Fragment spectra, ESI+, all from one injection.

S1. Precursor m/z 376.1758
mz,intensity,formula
55.055,1,
62.061,2,
63.059,1,
63.926,1,
69.070,1,
79.054,1,
83.049,2,
85.047,1,
97.065,3,
99.044,3,
105.034,9,C7H5O+ benzoyl
106.011,1,
120.078,1,
149.060,100,C9H9O2+ (*CCOC(=O)c1ccccc1)
150.063,12,
151.096,1,
165.108,1,
178.164,1,
184.213,1,
250.179,1,
267.176,1,
285.186,2,
303.344,1,
337.104,52,
Interpretation: [M+NH4]+ of C20H22O6, probably Triethylene glycol dibenzoate, O=C(OCCOCCOCCOC(=O)c1ccccc1)c1ccccc1. Likely class: Benzene and substituted derivatives. Estimated probability 0.89. It comes off at 306 s.
Chance of each structure for C20H22O6 [M+NH4]+: Triethylene glycol dibenzoate, O=C(OCCOCCOCCOC(=O)c1ccccc1)c1ccccc1: 0.89 | something else: 0.11

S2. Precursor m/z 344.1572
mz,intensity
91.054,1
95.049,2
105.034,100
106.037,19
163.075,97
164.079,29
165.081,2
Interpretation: [M+H]+ of C20H22O5; best candidate, uncertain: Di(propylene glycol) dibenzoate, CC(COCC(C)OC(=O)c1ccccc1)OC(=O)c1ccccc1. Likely class: Benzene and substituted derivatives. The selected precursor is its M+1 isotope peak. Estimated probability 0.57. It comes off at 339 s.

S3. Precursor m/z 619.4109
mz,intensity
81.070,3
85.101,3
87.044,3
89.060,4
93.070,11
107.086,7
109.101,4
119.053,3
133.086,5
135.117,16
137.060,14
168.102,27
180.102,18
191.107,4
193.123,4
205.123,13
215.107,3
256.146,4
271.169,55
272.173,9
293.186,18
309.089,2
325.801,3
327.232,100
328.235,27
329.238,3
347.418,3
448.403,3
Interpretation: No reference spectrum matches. Formula candidates: C38H55N2O5+ (97% of fragment height). Fragments with one fitting formula: 137.060 C8H9O2+, 135.117 C10H15+, 107.086 C8H11+, 93.070 C7H9+. It comes off at 346 s.

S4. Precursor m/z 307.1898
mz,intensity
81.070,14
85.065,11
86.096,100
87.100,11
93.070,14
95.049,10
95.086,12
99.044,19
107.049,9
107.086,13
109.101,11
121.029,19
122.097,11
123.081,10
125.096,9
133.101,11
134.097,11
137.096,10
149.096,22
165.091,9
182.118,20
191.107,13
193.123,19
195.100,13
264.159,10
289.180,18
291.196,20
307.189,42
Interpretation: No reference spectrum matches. No formula scored well. Losses from the precursor: H2O to 289.180. Fragments with one fitting formula: 149.096 C10H13O+, 137.096 C9H13O+, 134.097 C9H12N+, 133.101 C10H13+, 125.096 C8H13O+, 123.081 C8H11O+, 122.097 C8H12N+, 109.101 C8H13+, 107.086 C8H11+, 107.049 C7H7O+, 99.044 C5H7O2+, 95.086 C7H11+, 95.049 C6H7O+, 93.070 C7H9+, 86.096 C5H12N+, 85.065 C5H9O+, 81.070 C6H9+. Commonly read as 86.096 (leucine or isoleucine immonium), though other structures fit. It comes off at 251 s.

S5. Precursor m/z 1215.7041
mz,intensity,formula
148.073,20,C7H11NNaO+
149.077,1,
184.074,3,
202.084,84,
203.088,8,
283.178,1,
315.168,100,
316.171,16,
327.168,20,
328.171,3,
619.347,7,
620.347,2,
Interpretation: Ion formula probably C66H96N8NaO12+. Likely class: Tetrapyrroles and derivatives. Estimated probability 0.88. It comes off at 270 s.
Chance of each structure for C33H48N4O6 [2M+Na]+: Stercobilinogen, CCC1C(=O)NC(Cc2[nH]c(Cc3[nH]c(CC4NC(=O)C(C)C4CC)c(C)c3CCC(=O)O)c(CCC(=O)O)c2C)C1C: 0.30 | something else: 0.70

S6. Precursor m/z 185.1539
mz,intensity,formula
55.055,23,C4H7+ (loss of C7H14O2)
57.034,11,C3H5O+ (loss of C8H16O)
57.070,15,C4H9+ (loss of C7H12O2)
69.070,43,C5H9+ (loss of C6H12O2)
81.070,29,C6H9+ (loss of C5H12O2)
83.086,52,C6H11+ (loss of C5H10O2)
84.960,100,
93.070,31,C7H9+ (loss of C4H12O2)
95.086,29,C7H11+ (loss of C4H10O2)
97.065,20,C6H9O+ (loss of C5H12O)
97.101,11,C7H13+ (loss of C4H8O2)
102.970,14,
107.086,39,C8H11+ (loss of C3H10O2)
109.065,15,
109.101,29,C8H13+ (loss of C3H8O2)
111.081,15,C7H11O+ (loss of C4H10O)
114.956,14,
115.964,11,
116.972,11,
117.980,19,
121.101,25,C9H13+ (loss of C2H8O2)
123.081,14,C8H11O+ (loss of C3H10O)
123.117,31,C9H15+ (loss of C2H6O2)
143.997,25,
149.133,72,C11H17+ (loss of 2 H2O)
161.970,11,
162.007,35,
167.143,23,C11H19O+ (loss of H2O)
Interpretation: Composition C11H21O2+; not identified further. Estimated probability 1.00. It comes off at 236 s.

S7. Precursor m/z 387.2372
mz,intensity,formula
55.055,42,C4H7+
67.054,19,C5H7+
69.070,18,C5H9+
79.054,26,C6H7+
81.070,33,C6H9+
83.086,30,C6H11+
95.085,29,C7H11+
97.101,73,C7H13+
99.080,18,C6H11O+
101.060,20,C5H9O2+
107.086,46,C8H11+
109.101,18,C8H13+
111.081,13,C7H11O+
121.101,24,C9H13+
123.080,19,C8H11O+
125.096,100,C8H13O+
133.101,17,C10H13+
135.117,16,C10H15+
143.107,13,C8H15O2+
145.101,14,C11H13+
147.081,13,C10H11O+
171.102,24,C9H15O3+
175.111,13,C12H15O+
183.102,41,C10H15O3+
189.113,42,C9H17O4+ (loss of C11H18O3)
351.215,18,
353.232,26,
387.237,24,C20H35O7+ (precursor)
Interpretation: Composition C20H35O7+; not identified further. A better scan would help confirm this. Estimated probability 0.94. It comes off at 234 s.

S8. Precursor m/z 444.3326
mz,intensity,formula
57.070,29,C4H9+ (*C(C)(C)C)
69.070,8,C5H9+
89.060,58,
90.977,11,
91.889,11,
93.070,6,C7H9+
105.070,6,C8H9+
109.101,10,C8H13+
121.065,29,C8H9O+
122.068,6,
123.081,6,C8H11O+
133.086,45,
151.075,8,C9H11O2+
158.964,6,
165.091,41,C10H13O2+
166.095,6,
173.117,6,C9H17O3+
176.110,5,
177.113,12,
209.118,19,C12H17O3+
233.190,10,C16H25O+ (*CCOc1ccc(C(C)(C)CC(C)(C)C)cc1)
277.216,14,
315.180,100,C16H27O6+ (*c1ccc(OCCOCCOCCOCCOCCO)cc1)
316.184,18,
377.170,11,
382.949,5,
427.304,25,C24H43O6+ (loss of NH3)
428.309,6,
Interpretation: [M+NH4]+ of C24H42O6, probably CC(C)(C)CC(C)(C)c1ccc(OCCOCCOCCOCCOCCO)cc1. Likely class: Benzene and substituted derivatives. Estimated probability 0.74. It comes off at 331 s.
Chance of each structure for C24H42O6 [M+NH4]+: CC(C)(C)CC(C)(C)c1ccc(OCCOCCOCCOCCOCCO)cc1: 0.74 | something else: 0.26

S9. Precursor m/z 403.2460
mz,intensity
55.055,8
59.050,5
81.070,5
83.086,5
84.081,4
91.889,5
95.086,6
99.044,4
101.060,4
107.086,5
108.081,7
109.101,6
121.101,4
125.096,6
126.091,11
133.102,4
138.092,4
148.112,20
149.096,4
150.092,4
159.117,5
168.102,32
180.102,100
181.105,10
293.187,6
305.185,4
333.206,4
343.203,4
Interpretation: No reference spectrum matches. No formula scored well. Fragments with one fitting formula: 148.112 C10H14N+, 126.091 C7H12NO+, 125.096 C8H13O+, 109.101 C8H13+, 108.081 C7H10N+, 107.086 C8H11+, 95.086 C7H11+, 83.086 C6H11+, 59.050 C3H7O+, 55.055 C4H7+. It comes off at 238 s.

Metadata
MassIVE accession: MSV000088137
